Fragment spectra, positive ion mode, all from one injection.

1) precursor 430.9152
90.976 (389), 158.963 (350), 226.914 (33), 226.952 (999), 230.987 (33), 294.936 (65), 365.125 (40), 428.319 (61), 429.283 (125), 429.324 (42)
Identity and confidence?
Likely inorganic or metal-containing ion. Elutes at 593 s.

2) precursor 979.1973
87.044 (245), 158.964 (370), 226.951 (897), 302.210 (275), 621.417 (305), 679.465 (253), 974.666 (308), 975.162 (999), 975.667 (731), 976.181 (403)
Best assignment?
Low-mass fragments fit 87.044 C4H7O2+. Formula: undetermined. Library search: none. Elutes at 600 s.

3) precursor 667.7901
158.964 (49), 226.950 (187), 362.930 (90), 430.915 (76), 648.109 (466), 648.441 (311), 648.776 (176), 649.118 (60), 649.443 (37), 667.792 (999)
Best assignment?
Likely inorganic or metal-containing ion. This scan alone may not settle the call. Elutes at 592 s.

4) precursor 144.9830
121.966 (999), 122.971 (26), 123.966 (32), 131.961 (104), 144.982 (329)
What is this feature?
Best ion formula, uncertain: C5H2N2NaS+. This scan alone may not settle the call. Much of the strong signal is not assigned to this ion. Elutes at 587 s.

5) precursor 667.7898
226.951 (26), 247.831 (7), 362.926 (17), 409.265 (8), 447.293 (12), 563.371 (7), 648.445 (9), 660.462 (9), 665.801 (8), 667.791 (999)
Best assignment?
Likely inorganic or metal-containing ion. This scan alone may not settle the call. Elutes at 596 s.

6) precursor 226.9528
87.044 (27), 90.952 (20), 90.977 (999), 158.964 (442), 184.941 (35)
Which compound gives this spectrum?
Probably not a sample metabolite as such: salt cluster ion, C3HO4F3Na3+. Elutes at 580 s.

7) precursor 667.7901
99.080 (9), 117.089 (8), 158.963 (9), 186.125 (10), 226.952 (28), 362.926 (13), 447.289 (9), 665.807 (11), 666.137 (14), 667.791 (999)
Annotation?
Likely inorganic or metal-containing ion. This scan alone may not settle the call. Elutes at 597 s.

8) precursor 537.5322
81.073 (33), 226.964 (43), 254.249 (30), 281.296 (158, C18H37N2+), 282.277 (999, C18H36NO+), 283.281 (218), 284.281 (49), 299.304 (150, C18H39N2O+), 300.301 (40), 537.536 (464, C34H69N2O2+ precursor)
Identity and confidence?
Tentatively N-[2-(hexadecanoylamino)ethyl]hexadecanamide, CCCCCCCCCCCCCCCC(=O)NCCNC(=O)CCCCCCCCCCCCCCC or a related isomer (C34H68N2O2, [M+H]+). Likely class: Fatty Acyls. Elutes at 626 s.
Chance of each structure for C34H68N2O2 [M+H]+: N-[2-(hexadecanoylamino)ethyl]hexadecanamide, CCCCCCCCCCCCCCCC(=O)NCCNC(=O)CCCCCCCCCCCCCCC, p=0.64; none of these, p=0.36

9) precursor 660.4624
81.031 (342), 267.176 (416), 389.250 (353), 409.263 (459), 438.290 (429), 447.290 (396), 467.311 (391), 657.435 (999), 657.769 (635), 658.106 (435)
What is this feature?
Formula: undetermined. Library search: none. Elutes at 600 s.

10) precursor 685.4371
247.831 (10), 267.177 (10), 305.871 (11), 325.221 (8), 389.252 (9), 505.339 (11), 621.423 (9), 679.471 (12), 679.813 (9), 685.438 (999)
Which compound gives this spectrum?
Best ion formula, uncertain: C42H63NaO4P+. Another ion of the same compound would help confirm this. Elutes at 618 s.

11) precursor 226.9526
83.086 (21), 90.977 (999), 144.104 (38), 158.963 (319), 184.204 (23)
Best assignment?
Probably not a sample metabolite as such: salt cluster ion, C3HO4F3Na3+. Elutes at 594 s.

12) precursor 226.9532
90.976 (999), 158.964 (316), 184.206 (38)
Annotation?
Probably not a sample metabolite as such: salt cluster ion, C3HO4F3Na3+. Elutes at 585 s.

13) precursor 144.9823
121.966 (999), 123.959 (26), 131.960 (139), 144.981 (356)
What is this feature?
Likely inorganic or metal-containing ion. Elutes at 567 s.

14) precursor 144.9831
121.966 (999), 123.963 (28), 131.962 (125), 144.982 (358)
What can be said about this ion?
Best ion formula, uncertain: C5H2N2NaS+. This scan alone may not settle the call. Much of the strong signal is not assigned to this ion. Elutes at 604 s.

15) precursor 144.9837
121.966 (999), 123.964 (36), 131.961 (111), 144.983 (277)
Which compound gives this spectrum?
Best ion formula, uncertain: C5H2N2NaS+. This scan alone may not settle the call. Much of the strong signal is not assigned to this ion. Elutes at 612 s.

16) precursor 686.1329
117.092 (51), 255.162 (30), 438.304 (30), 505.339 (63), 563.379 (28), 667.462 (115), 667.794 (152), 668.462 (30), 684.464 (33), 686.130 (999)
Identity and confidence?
Low-mass fragments fit 117.092 C6H13O2+. Formula: undetermined. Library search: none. Elutes at 610 s.

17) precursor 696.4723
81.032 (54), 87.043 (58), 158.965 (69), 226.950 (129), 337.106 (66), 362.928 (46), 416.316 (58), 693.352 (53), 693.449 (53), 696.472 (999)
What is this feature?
Low-mass fragments fit 87.043 C4H7O2+. Formula: undetermined. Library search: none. Elutes at 623 s.

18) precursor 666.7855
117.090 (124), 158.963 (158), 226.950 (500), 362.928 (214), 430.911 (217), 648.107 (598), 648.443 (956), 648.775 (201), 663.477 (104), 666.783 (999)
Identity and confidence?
Likely inorganic or metal-containing ion. This scan alone may not settle the call. Elutes at 592 s.

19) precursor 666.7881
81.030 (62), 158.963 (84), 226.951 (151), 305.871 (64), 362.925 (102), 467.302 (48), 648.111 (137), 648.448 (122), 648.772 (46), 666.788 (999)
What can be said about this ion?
Likely inorganic or metal-containing ion. This scan alone may not settle the call. Elutes at 595 s.

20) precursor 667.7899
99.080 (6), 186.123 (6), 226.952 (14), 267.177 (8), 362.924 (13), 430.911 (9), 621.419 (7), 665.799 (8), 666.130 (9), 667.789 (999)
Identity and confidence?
Likely inorganic or metal-containing ion. This scan alone may not settle the call. Elutes at 598 s.

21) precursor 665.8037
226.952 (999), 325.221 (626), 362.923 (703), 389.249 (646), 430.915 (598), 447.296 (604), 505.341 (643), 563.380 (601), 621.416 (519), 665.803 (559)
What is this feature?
Likely inorganic or metal-containing ion. This scan alone may not settle the call. Elutes at 605 s.

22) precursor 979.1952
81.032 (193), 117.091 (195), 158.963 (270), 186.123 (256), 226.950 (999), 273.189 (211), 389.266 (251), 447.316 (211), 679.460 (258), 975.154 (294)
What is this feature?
Low-mass fragments fit 117.091 C6H13O2+. Formula: undetermined. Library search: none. Elutes at 603 s.

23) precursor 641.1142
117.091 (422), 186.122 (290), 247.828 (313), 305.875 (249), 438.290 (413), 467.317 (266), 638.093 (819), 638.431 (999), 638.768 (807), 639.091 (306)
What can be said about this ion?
Best ion formula, uncertain: C30H25O16+. This scan alone may not settle the call. Much of the strong signal is not assigned to this ion. Elutes at 586 s.

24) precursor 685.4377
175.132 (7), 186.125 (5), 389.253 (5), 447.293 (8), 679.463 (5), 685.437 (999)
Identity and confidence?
Best ion formula, uncertain: C42H63NaO4P+. Another ion of the same compound would help confirm this. Elutes at 617 s.

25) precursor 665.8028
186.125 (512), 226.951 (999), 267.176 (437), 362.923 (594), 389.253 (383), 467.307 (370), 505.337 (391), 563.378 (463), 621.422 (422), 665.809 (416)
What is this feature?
Likely inorganic or metal-containing ion. This scan alone may not settle the call. Elutes at 603 s.

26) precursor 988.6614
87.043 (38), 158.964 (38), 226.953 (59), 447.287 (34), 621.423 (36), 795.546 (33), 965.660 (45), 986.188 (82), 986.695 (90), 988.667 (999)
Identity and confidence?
Low-mass fragments fit 87.043 C4H7O2+. Formula: undetermined. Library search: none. Elutes at 601 s.

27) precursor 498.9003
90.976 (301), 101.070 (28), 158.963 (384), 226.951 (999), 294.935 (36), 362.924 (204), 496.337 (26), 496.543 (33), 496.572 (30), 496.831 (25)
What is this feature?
Likely inorganic or metal-containing ion. Elutes at 621 s.

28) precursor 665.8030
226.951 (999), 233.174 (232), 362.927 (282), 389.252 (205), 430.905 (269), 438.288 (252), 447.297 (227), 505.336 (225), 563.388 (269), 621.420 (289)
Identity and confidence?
Likely inorganic or metal-containing ion. This scan alone may not settle the call. Elutes at 597 s.

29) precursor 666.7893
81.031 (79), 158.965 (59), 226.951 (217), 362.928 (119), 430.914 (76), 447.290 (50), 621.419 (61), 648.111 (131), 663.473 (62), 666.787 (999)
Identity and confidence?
Likely inorganic or metal-containing ion. Elutes at 596 s.

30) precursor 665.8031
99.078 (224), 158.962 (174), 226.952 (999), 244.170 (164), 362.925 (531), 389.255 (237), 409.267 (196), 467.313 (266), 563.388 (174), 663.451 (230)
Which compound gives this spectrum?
Likely inorganic or metal-containing ion. This scan alone may not settle the call. Elutes at 596 s.

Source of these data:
Organism or sample type: Homo sapiens
Acquired on: maXis
Study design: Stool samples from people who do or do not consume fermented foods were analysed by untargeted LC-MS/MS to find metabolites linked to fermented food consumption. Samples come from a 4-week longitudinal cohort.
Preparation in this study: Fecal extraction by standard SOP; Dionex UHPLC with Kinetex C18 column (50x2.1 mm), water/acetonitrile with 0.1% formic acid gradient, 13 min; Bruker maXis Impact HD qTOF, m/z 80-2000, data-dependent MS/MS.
Material: feces
Data set: Danone fermentation study
